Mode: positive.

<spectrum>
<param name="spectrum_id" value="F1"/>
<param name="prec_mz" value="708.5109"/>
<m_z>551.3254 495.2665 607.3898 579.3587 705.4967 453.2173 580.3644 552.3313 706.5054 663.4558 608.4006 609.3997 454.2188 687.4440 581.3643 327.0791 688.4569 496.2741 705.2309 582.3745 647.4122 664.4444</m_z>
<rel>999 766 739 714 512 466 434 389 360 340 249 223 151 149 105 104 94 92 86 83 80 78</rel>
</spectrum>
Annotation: Candidate ion formulas, none certain: C44H71NO4P+ 0.10. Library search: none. Retention 11.4 min.

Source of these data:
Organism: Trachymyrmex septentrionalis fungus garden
Acquired on: maXis
Material: fungus garden
Method: C18 reversed phase, ESI, maXis Q-TOF
Extract: dichloromethane/methanol
Title: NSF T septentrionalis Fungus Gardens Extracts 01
